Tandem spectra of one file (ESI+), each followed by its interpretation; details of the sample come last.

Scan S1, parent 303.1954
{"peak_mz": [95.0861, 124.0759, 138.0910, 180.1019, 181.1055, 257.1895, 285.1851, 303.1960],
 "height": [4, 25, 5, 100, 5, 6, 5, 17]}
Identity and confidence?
Ion formula C19H27O3+; adduct and structure open. Possibly formed in the source. Much of the strong signal is not assigned to this ion. It comes off at 4.2 min.

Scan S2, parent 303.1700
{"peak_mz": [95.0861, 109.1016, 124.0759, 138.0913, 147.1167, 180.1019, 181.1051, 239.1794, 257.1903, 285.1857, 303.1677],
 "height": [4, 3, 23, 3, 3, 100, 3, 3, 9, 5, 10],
 "annotation": ["", "", "C7H10NO+", "", "", "C10H14NO2+", "", "", "", "", "precursor"]}
Identity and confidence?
Best ion formula, uncertain: C17H23N2O3+. It comes off at 4.3 min.

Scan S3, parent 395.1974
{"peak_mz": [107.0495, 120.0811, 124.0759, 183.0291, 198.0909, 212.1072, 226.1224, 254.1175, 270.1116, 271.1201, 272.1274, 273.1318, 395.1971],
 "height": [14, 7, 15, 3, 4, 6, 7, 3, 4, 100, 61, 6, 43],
 "annotation": ["C7H7O+", "C8H10N+", "C7H10NO+", "", "", "C14H14NO+", "C15H16NO+", "", "", "C16H17NO3+•", "", "", "precursor"]}
Annotation?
Best ion formula, uncertain: C23H27N2O4+. A better scan would help confirm this. It comes off at 4.3 min.

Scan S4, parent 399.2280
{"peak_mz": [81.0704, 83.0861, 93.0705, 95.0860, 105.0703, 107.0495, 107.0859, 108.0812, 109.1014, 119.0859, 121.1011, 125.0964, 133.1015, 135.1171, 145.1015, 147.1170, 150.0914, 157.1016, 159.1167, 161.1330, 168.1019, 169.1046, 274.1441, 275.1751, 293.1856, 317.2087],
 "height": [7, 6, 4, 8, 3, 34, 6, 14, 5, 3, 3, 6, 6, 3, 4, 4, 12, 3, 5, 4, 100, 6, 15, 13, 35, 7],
 "annotation": ["C6H9+", "C6H11+", "C7H9+", "C7H11+", "", "C7H7O+", "C8H11+", "C7H10N+", "C8H13+", "", "", "C8H13O+", "C10H13+", "", "", "C11H15+", "C9H12NO+", "", "C12H15+", "", "C9H14NO2+", "", "C16H20NO3+", "C16H23N2O2+", "C16H25N2O3+", ""]}
Identity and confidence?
Likely formula C23H30N2O4 ([M+H]+, ion C23H31N2O4+). It comes off at 4.3 min.

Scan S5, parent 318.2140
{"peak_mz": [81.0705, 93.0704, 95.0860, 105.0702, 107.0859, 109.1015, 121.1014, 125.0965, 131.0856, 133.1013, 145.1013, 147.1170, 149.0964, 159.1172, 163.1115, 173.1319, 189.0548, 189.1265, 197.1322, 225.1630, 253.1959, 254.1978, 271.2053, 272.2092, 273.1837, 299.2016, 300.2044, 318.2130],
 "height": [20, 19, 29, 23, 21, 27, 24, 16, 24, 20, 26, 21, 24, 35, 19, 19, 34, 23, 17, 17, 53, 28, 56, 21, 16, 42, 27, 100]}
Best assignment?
Best ion formula, uncertain: C20H29O3+. What was isolated is the M+1 isotope of that ion. It comes off at 4.3 min.

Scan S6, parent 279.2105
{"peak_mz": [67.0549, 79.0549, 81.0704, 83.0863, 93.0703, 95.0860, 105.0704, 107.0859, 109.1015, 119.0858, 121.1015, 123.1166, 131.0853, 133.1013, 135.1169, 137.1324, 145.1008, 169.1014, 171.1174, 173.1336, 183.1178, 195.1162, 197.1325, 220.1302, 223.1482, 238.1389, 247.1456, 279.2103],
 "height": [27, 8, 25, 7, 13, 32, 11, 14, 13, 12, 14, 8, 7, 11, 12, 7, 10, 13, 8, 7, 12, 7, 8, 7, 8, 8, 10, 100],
 "annotation": ["C5H7+", "C6H7+", "C6H9+", "C6H11+", "C7H9+", "C7H11+", "C8H9+", "C8H11+", "C8H13+", "C9H11+", "C9H13+", "C9H15+", "C10H11+", "C10H13+", "C10H15+", "C10H17+", "C11H13+", "C13H13+", "C13H15+", "C13H17+", "C14H15+ loss of C7H12", "C15H15+ loss of C6H12", "C15H17+ loss of C6H10", "", "C17H19+ loss of C4H8", "", "", "precursor"]}
Annotation?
Best ion formula, uncertain: C21H27+. It comes off at 4.3 min.

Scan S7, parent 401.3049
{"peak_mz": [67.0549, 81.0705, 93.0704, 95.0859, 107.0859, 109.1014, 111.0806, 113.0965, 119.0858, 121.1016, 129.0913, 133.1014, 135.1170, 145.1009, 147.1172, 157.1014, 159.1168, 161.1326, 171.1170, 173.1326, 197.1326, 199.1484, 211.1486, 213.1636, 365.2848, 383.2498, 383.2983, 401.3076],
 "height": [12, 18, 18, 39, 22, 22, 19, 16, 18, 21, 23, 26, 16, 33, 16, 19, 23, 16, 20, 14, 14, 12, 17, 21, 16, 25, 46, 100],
 "annotation": ["C5H7+", "C6H9+", "C7H9+", "C7H11+", "C8H11+", "C8H13+", "C7H11O+", "C7H13O+", "C9H11+", "C9H13+", "C7H13O2+", "C10H13+", "C10H15+", "C11H13+", "C11H15+", "C12H13+", "C12H15+", "C12H17+", "C13H15+", "C13H17+", "C15H17+", "C15H19+", "C16H19+", "C16H21+", "C26H37O+ loss of 2 H2O", "", "", "precursor"]}
Identity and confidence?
Ion formula C26H41O3+; adduct and structure open. Likely class: Steroids and steroid derivatives. It comes off at 4.3 min.

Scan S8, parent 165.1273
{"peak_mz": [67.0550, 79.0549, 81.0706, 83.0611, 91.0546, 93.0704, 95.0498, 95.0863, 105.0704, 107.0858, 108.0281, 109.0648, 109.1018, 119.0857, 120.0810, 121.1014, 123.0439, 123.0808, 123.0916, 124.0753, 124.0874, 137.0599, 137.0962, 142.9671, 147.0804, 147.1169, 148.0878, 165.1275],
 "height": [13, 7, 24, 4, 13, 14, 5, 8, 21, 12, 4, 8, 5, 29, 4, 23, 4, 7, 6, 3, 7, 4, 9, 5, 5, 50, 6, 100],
 "annotation": ["C5H7+ loss of C6H10O", "C6H7+ loss of C5H10O", "C6H9+ loss of C5H8O", "", "C7H7+ loss of C4H10O", "C7H9+ loss of C4H8O", "C6H7O+ loss of C5H10", "C7H11+ loss of C4H6O", "C8H9+ loss of C3H8O", "C8H11+ loss of C3H6O", "", "C7H9O+ loss of C4H8", "C8H13+ loss of C3H4O", "C9H11+ loss of C2H6O", "", "C9H13+ loss of C2H4O", "", "C8H11O+ loss of C3H6", "", "", "", "", "C9H13O+ loss of C2H4", "", "", "C11H15+ loss of H2O", "", "precursor"]}
Identity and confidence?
Likely formula C11H16O ([M+H]+, ion C11H17O+). Likely class: Organooxygen compounds. It comes off at 4.4 min.
Candidates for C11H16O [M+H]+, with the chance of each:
bicyclo[5.3.1]undec-7-en-2-one, O=C1CCCCC2=CCCC1C2: 0.10
none of these: 0.90

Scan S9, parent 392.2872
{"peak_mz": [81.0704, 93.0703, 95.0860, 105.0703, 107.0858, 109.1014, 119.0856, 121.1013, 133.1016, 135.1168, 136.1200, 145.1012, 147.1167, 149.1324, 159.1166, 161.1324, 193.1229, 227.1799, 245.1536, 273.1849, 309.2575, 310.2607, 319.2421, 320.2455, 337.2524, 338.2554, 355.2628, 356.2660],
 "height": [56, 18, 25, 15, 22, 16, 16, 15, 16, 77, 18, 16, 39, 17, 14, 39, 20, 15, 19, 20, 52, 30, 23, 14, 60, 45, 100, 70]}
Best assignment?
Likely 12-Ketolithocholic acid, CC(CCC(=O)O)C1CCC2C3CCC4CC(O)CCC4(C)C3CC(=O)C12C or a close isomer (C24H38O4, [M+H]+). What was isolated is the M+1 isotope of that ion. It comes off at 4.4 min.

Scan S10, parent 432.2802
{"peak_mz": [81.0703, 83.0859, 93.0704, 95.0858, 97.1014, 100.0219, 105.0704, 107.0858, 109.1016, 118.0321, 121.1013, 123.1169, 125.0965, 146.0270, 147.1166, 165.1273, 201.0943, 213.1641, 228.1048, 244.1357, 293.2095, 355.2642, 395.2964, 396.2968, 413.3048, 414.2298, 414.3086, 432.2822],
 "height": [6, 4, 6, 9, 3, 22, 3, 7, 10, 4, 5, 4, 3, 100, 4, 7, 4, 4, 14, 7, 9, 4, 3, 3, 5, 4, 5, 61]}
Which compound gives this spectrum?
Best ion formula, uncertain: C24H40NaO5+. What was isolated is the M+1 isotope of that ion. It comes off at 4.4 min.

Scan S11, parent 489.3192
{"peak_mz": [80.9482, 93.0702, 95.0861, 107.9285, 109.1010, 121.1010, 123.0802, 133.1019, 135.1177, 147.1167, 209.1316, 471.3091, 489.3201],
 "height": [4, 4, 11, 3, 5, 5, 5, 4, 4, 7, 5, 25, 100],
 "annotation": ["", "C7H9+", "C7H11+", "", "C8H13+", "C9H13+", "C8H11O+", "C10H13+", "C10H15+", "C11H15+", "", "C27H44NaO5+ loss of H2O", "precursor"]}
Best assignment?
Likely formula C27H46O6 ([M+Na]+, ion C27H46NaO6+). A better scan would help confirm this. It comes off at 4.4 min.

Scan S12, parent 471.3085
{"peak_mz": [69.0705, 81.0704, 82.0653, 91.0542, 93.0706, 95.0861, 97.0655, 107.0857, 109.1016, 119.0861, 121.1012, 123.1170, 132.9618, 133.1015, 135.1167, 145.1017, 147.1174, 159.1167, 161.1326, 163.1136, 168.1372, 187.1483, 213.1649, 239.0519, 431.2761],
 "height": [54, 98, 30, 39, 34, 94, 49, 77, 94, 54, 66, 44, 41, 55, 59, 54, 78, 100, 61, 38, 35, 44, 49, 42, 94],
 "annotation": ["C5H9+", "C6H9+", "", "C7H7+", "C7H9+", "C7H11+", "C6H9O+", "C8H11+", "C8H13+", "C9H11+", "C9H13+", "C9H15+", "", "C10H13+", "C10H15+", "C11H13+", "C11H15+", "C12H15+", "C12H17+", "", "", "C14H19+", "C16H21+", "", ""]}
What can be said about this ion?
Best ion formula, uncertain: C27H44NaO5+. It comes off at 4.4 min.

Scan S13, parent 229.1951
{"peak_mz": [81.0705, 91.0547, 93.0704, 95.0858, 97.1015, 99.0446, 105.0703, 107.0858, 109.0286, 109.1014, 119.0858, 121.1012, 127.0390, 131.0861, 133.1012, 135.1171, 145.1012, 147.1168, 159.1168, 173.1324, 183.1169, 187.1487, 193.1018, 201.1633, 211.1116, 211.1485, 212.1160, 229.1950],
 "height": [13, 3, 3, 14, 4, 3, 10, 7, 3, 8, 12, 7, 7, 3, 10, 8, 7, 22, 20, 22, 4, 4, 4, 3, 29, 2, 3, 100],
 "annotation": ["C6H9+", "C7H7+", "C7H9+", "C7H11+", "C7H13+", "", "C8H9+", "C8H11+", "", "C8H13+", "C9H11+", "C9H13+", "", "C10H11+ loss of C7H14", "C10H13+ loss of C7H12", "C10H15+ loss of C7H10", "C11H13+ loss of C6H12", "C11H15+ loss of C6H10", "C12H15+ loss of C5H10", "C13H17+ loss of C4H8", "", "C14H19+ loss of C3H6", "", "C15H21+ loss of C2H4", "", "", "", "precursor"]}
Identity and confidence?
Ion formula C17H25+; adduct and structure open. It comes off at 4.4 min.

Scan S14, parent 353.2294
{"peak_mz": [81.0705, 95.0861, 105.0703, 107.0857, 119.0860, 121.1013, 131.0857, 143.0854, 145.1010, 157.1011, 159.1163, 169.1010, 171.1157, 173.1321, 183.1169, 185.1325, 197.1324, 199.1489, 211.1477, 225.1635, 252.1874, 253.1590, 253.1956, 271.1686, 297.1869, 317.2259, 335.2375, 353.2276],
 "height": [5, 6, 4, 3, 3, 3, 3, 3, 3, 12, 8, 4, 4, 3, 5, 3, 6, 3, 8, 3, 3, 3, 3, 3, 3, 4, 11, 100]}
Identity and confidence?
Fragments with one fitting formula: 169.1010 C13H13+, 157.1011 C12H13+, 145.1010 C11H13+, 143.0854 C11H11+, 131.0857 C10H11+, 121.1013 C9H13+, 119.0860 C9H11+, 107.0857 C8H11+, 105.0703 C8H9+, 95.0861 C7H11+, 81.0705 C6H9+. It comes off at 4.4 min.

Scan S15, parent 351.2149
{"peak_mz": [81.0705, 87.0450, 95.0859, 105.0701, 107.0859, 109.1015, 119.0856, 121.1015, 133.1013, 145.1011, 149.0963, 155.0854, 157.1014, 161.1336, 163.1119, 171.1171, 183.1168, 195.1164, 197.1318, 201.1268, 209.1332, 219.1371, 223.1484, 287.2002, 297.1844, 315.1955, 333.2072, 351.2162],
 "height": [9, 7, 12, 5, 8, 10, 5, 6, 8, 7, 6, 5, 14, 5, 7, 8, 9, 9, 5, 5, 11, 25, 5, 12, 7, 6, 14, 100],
 "annotation": ["C6H9+", "C4H7O2+", "C7H11+", "C8H9+", "C8H11+", "C8H13+", "C9H11+", "C9H13+", "C10H13+", "C11H13+", "C10H13O+", "C12H11+", "C12H13+", "C12H17+", "C11H15O+", "C13H15+", "C14H15+", "C15H15+", "C15H17+", "", "C16H17+", "", "C17H19+", "", "", "", "", "precursor"]}
Best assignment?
Best ion formula, uncertain: C18H32NaO5+. Another ion of the same compound would help confirm this. It comes off at 4.4 min.

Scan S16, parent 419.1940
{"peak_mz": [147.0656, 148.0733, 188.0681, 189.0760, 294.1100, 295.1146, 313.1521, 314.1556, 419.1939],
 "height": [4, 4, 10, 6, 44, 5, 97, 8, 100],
 "annotation": ["C6H11O4+", "C7H11NNaO+", "C9H11NNaO2+", "", "C16H17NNaO3+", "", "C16H22N2NaO3+", "", "precursor"]}
Which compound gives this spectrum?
Best ion formula, uncertain: C23H28N2NaO4+. It comes off at 4.5 min.

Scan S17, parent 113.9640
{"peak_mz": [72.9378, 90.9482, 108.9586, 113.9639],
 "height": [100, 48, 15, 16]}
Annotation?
Probably not a sample metabolite as such: iron adduct ion, FeC2H4NO+. It comes off at 4.5 min.

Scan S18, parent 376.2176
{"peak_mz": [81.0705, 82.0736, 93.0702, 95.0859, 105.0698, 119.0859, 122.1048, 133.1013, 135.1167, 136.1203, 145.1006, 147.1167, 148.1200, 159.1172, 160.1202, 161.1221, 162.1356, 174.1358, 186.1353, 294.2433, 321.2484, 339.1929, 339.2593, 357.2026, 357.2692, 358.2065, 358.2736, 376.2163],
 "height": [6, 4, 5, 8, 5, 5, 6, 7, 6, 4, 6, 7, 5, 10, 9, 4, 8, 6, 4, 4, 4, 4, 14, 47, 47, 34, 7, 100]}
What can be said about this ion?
Best ion formula, uncertain: C20H32NaO5+. What was isolated is the M+1 isotope of that ion. It comes off at 4.5 min.

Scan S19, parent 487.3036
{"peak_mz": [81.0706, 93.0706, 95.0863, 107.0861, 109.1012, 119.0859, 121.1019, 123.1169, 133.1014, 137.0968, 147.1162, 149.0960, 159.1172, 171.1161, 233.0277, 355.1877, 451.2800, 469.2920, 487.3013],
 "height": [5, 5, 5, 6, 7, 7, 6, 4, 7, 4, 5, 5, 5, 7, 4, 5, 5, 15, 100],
 "annotation": ["C6H9+", "C7H9+", "C7H11+", "C8H11+", "C8H13+", "C9H11+", "C9H13+", "C9H15+", "C10H13+", "C9H13O+", "C11H15+", "C10H13O+", "C12H15+", "", "", "C20H28NaO4+", "", "C27H42NaO5+ loss of H2O", "precursor"]}
Annotation?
Likely formula C27H44O6 ([M+Na]+, ion C27H44NaO6+). A better scan would help confirm this. It comes off at 4.6 min.
Candidates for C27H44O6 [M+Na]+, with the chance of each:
Ecdysone, CC(C(O)CCC(C)(C)O)C1CCC2(O)C3=CC(=O)C4CC(O)C(O)CC4(C)C3CCC12C: 0.30
Ponasterone A, CC(C)CCC(O)C(C)(O)C1CCC2(O)C3=CC(=O)C4CC(O)C(O)CC4(C)C3CCC12C: 0.19
2-Deoxy-20-hydroxyecdysone, CC(C)(O)CCC(O)C(C)(O)C1CCC2(O)C3=CC(=O)C4CC(O)CCC4(C)C3CCC12C: 0.06
none of these: 0.45

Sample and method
Organism: Rattus norvegicus
MS platform: Q Exactive
Study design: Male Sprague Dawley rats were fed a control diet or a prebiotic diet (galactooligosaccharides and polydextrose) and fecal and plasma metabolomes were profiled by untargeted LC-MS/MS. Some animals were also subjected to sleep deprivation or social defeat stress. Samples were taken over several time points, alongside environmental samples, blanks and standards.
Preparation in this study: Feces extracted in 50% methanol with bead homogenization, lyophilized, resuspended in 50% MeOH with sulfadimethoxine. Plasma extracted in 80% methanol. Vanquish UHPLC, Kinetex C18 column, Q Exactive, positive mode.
Run details: method: C18 reverse phase, positive mode, Q Exactive; extract: methanol-water methanol-water (1:1); time: time point 2; latitude and longitude as deposited: 42.06 N, 87.67 W; strain: Sprague Dawley; material: feces; treatment: control diet
Title: ONR Primary - Stool and Plasma
